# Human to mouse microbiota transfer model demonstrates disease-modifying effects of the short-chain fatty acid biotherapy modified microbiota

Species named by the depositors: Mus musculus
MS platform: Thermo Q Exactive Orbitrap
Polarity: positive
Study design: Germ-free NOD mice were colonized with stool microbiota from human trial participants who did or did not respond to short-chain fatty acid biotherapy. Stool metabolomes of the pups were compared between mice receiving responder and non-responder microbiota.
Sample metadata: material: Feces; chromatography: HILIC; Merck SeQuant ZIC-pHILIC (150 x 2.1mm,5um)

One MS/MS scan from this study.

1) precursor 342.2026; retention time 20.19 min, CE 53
56.0497 / 35
67.0545 / 69 [C5H7+]
70.0653 / 70 [C4H8N+]
80.0497 / 34
82.0653 / 45 [C5H8N+]
83.0857 / 53 [C6H11+]
84.0809 / 1000 [C5H10N+]
85.0843 / 70
86.0967 / 28
94.0654 / 29
100.1122 / 271 [C6H14N+]
101.1155 / 61
110.0601 / 39
111.0443 / 27
128.0707 / 34
130.0865 / 301 [C6H12NO2+]
136.0759 / 50 [C8H10NO+]
144.0812 / 35
152.1069 / 28
182.1545 / 73 [C11H20NO+ loss of C5H8N2O4]
183.1574 / 46
209.1654 / 51 [C12H21N2O+ loss of C4H7NO4]
210.1496 / 111 [C12H20NO2+ loss of C4H8N2O3]
211.1537 / 52
212.1287 / 172 [C11H18NO3+ loss of C5H10N2O2]
213.1258 / 71
227.1759 / 65 [C12H23N2O2+ loss of C4H5NO3]
228.1790 / 31
253.1554 / 51 [C13H21N2O3+ loss of C3H7NO2]
276.7274 / 40
277.2299 / 175
277.7309 / 63
296.1862 / 81
297.1858 / 32
331.7567 / 50
342.2057 / 465 [precursor]
Best ion formula, uncertain: C16H28N3O5+. The call may need more than this one scan. Confidence 0.63.
